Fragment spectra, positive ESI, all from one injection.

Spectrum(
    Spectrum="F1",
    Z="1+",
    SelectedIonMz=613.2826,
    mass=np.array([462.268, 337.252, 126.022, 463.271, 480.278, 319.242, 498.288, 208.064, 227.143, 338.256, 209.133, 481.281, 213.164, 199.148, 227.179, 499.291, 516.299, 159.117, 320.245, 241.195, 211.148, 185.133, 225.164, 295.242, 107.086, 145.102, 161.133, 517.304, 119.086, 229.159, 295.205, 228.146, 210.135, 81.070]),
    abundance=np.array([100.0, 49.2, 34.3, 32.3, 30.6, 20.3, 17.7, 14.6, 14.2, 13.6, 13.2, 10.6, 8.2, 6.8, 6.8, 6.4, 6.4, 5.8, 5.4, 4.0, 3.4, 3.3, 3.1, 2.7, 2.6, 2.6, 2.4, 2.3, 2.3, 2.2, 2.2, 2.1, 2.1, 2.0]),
    ion=["", "", "C2H8NO3S+", "", "", "", "C23H48NO6S2+", "C7H14NO4S+", "C16H19O+", "", "", "", "C16H21+", "C15H19+", "C17H23+", "", "C26H46NO7S+ (H3NO3S lost)", "C12H15+", "", "", "", "", "", "", "", "", "", "", "", "", "", "", "", ""]
)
[M+NH4]+ of C26H45NO10S2; a weak lead is 3-Sulfocholyltaurine, CC(CCC(=O)NCCS(=O)(=O)O)C1CCC2C3C(O)CC4CC(OS(=O)(=O)O)CCC4(C)C3CC(O)C12C or something close to it. Likely class: Steroids and steroid derivatives. Retention 3.1 min.
Possible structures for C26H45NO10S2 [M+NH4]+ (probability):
- 3-Sulfocholyltaurine, CC(CCC(=O)NCCS(=O)(=O)O)C1CCC2C3C(O)CC4CC(OS(=O)(=O)O)CCC4(C)C3CC(O)C12C: 28%
- CC(CCC(=O)NCCS(=O)(=O)O)C1CCC2C3C(OS(=O)(=O)O)CC4CC(O)CCC4(C)C3CC(O)C12C: 14%
- CC(CCC(=O)NCCS(=O)(=O)O)C1CCC2C3C(O)CC4CC(O)CCC4(C)C3CC(OS(=O)(=O)O)C12C (in silico): 3%
- none of these: 55%

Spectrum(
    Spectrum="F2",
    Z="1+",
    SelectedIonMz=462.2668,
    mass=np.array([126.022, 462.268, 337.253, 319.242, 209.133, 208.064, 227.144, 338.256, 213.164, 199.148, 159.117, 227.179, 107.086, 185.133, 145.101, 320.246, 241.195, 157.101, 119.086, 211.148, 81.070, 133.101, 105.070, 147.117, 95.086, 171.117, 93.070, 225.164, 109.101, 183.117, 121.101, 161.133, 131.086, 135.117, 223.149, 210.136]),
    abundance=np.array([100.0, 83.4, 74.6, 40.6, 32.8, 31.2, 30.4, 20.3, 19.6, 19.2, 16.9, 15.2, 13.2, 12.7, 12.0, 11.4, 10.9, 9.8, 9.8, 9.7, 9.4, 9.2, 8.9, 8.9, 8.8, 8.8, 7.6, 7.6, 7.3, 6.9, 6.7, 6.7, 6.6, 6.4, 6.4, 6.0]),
    ion=["C2H8NO3S+", "precursor", "C24H33O+", "C24H31+", "C16H17+", "C7H14NO4S+", "C16H19O+", "", "C16H21+", "C15H19+", "C12H15+", "C17H23+", "C8H11+", "C14H17+", "C11H13+", "", "C18H25+", "C12H13+", "C9H11+", "C16H19+", "C6H9+", "C10H13+", "C8H9+", "C11H15+", "C7H11+", "C13H15+", "C7H9+", "C17H21+", "C8H13+", "C14H15+", "C9H13+", "C12H17+", "C10H11+", "C10H15+", "C17H19+", ""]
)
Best ion formula, uncertain: C26H40NO4S+. Retention 3.1 min.

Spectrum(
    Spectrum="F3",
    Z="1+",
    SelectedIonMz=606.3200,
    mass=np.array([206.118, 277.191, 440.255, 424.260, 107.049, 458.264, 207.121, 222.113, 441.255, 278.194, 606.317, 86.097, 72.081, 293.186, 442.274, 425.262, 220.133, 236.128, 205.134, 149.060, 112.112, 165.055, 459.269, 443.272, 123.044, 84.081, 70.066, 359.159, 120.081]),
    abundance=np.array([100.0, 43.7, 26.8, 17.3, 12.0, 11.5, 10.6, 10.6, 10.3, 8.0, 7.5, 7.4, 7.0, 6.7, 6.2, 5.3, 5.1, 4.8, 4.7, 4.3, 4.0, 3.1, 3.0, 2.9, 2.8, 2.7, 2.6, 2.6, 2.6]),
    ion=["C12H16NO2+", "C16H25N2O2+", "C25H34N3O4+", "C25H34N3O3+", "C7H7O+", "C25H36N3O5+", "", "C12H16NO3+", "C29H33N2O2+", "", "precursor", "C5H12N+", "C4H10N+", "C16H25N2O3+", "", "", "C13H18NO2+", "C13H18NO3+", "C12H17N2O+", "C9H9O2+", "C7H14N+", "", "", "", "", "", "", "", ""]
)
Best ion formula, uncertain: C34H44N3O7+. Retention 3.1 min.
Possible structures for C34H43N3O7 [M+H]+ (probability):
- O=C(CCc1ccc(O)cc1)NCCCCN(CCCNC(=O)CCc1ccc(O)cc1)C(=O)CCc1ccc(O)c(O)c1 (in silico): 6%
- O=C(CCc1ccc(O)c(O)c1)NCCCCN(CCCNC(=O)CCc1ccc(O)cc1)C(=O)CCc1ccc(O)cc1 (in silico): 4%
- none of these: 90%

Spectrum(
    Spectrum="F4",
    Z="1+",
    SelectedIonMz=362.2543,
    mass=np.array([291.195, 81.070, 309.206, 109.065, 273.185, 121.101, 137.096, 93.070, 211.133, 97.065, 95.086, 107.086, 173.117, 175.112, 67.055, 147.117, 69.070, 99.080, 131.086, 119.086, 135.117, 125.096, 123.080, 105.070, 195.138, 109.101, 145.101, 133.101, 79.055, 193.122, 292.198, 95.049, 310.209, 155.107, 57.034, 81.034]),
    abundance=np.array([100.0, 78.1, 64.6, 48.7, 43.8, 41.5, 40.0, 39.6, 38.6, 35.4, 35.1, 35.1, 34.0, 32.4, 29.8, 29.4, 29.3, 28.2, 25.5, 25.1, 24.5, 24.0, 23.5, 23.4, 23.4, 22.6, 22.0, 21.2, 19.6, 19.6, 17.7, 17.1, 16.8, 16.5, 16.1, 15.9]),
    ion=["C18H27O3+ (H9NO3 lost)", "C6H9+", "C18H29O4+ (2 H2O + NH3 lost)", "C7H9O+", "C18H25O2+ (H11NO4 lost)", "C9H13+", "C9H13O+", "C7H9+", "", "C6H9O+", "C7H11+", "C8H11+", "C9H17O3+", "C12H15O+", "C5H7+", "C11H15+", "C5H9+", "C6H11O+", "C10H11+", "C9H11+", "C10H15+", "C8H13O+", "C8H11O+", "C8H9+", "C12H19O2+", "C8H13+", "C11H13+", "C10H13+", "C6H7+", "C12H17O2+", "", "C6H7O+", "", "C9H15O2+", "C3H5O+", "C5H5O+"]
)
[M+NH4]+ of C18H32O6; a weak lead is delta14-9-PhytoF, CCC(O)C=CC(O)C1CC(O)C(CCCCCCCC(=O)O)O1 or something close to it. Retention 3.1 min.
Possible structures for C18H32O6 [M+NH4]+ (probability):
- delta14-10-PhytoF, CCC(O)C=CC1OC(C(O)CCCCCCCC(=O)O)CC1O: 13%
- delta14-9-PhytoF, CCC(O)C=CC(O)C1CC(O)C(CCCCCCCC(=O)O)O1: 9%
- delta10-13-PhytoF, CCC1OC(C(O)C=CC(O)CCCCCCCC(=O)O)CC1O: 4%
- FA 18:2+4O, CCC(O)C1CC(O)C(C=CC(O)CCCCCCCC(=O)O)O1: 4%
- none of these: 70%

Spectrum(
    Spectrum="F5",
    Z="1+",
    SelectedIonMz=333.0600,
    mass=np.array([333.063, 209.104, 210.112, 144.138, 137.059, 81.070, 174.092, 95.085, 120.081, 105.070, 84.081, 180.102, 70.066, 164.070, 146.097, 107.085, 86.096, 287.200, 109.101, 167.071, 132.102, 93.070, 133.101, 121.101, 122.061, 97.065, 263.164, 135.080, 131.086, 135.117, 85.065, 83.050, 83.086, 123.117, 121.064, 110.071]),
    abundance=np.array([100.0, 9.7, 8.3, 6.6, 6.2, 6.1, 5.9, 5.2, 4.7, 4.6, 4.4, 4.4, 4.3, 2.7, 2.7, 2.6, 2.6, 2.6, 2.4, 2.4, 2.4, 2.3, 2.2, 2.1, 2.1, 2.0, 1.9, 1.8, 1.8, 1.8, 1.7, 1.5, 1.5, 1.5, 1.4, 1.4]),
    ion=["precursor", "C9H13N4O2+", "", "", "C8H9O2+", "C6H9+", "C11H12NO+", "C7H11+", "C8H10N+", "C8H9+", "C5H10N+", "C10H14NO2+", "C4H8N+", "C9H10NO2+", "C10H12N+", "C8H11+", "", "", "C8H13+", "C9H11O3+", "", "C7H9+", "C10H13+", "C9H13+", "C7H8NO+", "C6H9O+", "", "C9H11O+", "C10H11+", "", "C5H9O+", "C5H7O+", "C6H11+", "", "C8H9O+", "C5H8N3+"]
)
Tentatively Sulfadimethoxine, COc1cc(NS(=O)(=O)c2ccc(N)cc2)nc(OC)n1 (C12H14N4O4S, [M+Na]+). This ion alone may not settle the call. Retention 3.1 min.

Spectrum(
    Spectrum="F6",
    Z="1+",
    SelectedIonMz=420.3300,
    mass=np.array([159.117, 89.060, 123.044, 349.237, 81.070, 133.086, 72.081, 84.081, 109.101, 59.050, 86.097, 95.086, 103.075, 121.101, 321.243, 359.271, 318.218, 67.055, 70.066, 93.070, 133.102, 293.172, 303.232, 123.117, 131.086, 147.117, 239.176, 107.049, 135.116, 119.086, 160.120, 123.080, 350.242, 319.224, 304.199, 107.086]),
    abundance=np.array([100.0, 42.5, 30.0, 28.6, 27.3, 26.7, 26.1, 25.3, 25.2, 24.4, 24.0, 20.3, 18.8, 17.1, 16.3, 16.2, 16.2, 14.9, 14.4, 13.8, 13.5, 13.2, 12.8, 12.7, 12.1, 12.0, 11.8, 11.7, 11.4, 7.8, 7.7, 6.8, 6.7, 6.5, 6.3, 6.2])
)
Tentative formulas, best first: C22H46NO6+ 0.17. By mass alone: 159.117 C12H15+, 147.117 C11H15+, 133.102 C10H13+, 131.086 C10H11+, 123.117 C9H15+, 121.101 C9H13+, 119.086 C9H11+, 109.101 C8H13+, 107.086 C8H11+, 95.086 C7H11+, 93.070 C7H9+, 89.060 C4H9O2+, 86.097 C5H12N+, 84.081 C5H10N+, 81.070 C6H9+, 72.081 C4H10N+, 70.066 C4H8N+, 67.055 C5H7+, 59.050 C3H7O+. Retention 3.1 min.

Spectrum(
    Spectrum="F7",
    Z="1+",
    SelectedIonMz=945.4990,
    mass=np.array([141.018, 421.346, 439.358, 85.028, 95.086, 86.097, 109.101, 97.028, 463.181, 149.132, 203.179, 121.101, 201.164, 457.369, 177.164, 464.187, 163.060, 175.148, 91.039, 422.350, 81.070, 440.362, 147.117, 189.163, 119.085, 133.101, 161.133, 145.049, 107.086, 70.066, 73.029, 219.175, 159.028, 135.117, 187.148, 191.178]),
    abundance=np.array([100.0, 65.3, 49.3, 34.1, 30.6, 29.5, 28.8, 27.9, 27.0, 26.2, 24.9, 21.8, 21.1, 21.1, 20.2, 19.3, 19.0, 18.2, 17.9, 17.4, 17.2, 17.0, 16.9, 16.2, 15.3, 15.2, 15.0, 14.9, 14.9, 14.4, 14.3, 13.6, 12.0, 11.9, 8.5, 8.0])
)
By mass alone: 161.133 C12H17+, 149.132 C11H17+, 147.117 C11H15+, 135.117 C10H15+, 133.101 C10H13+, 121.101 C9H13+, 119.085 C9H11+, 109.101 C8H13+, 107.086 C8H11+, 95.086 C7H11+, 91.039 C3H7O3+, 86.097 C5H12N+, 85.028 C4H5O2+, 81.070 C6H9+, 73.029 C3H5O2+, 70.066 C4H8N+. Retention 3.2 min.

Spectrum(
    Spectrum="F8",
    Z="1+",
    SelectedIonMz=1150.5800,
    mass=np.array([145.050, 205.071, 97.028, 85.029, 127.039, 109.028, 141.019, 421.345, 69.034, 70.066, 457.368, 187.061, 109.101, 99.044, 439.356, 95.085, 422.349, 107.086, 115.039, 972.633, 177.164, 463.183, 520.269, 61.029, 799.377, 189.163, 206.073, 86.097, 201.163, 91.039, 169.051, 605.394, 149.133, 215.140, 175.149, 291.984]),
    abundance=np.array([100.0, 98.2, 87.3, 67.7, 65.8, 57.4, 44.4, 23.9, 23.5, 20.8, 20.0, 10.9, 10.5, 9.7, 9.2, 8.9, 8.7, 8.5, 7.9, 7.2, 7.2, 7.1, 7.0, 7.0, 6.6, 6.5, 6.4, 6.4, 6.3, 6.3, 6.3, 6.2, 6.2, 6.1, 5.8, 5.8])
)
By mass alone: 149.133 C11H17+, 115.039 C5H7O3+, 109.101 C8H13+, 107.086 C8H11+, 95.085 C7H11+, 91.039 C3H7O3+, 86.097 C5H12N+, 85.029 C4H5O2+, 70.066 C4H8N+, 61.029 C2H5O2+. Retention 3.2 min.

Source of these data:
Source: Mus musculus
MS platform: Q Exactive
Preparation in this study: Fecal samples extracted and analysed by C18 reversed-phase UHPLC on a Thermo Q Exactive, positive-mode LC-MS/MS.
Strain: C57BL/6N
Medium: regular chow diet
Treatment: sleep disruption
Time: day 2 of sleep disruption
Material: feces
Method: C18 RP UHPLC, Q Exactive, positive mode
Latitude and longitude as deposited: 42.06 N, 87.67 W
Study: ONR MouseStudy
Keywords: Sleep Disruption
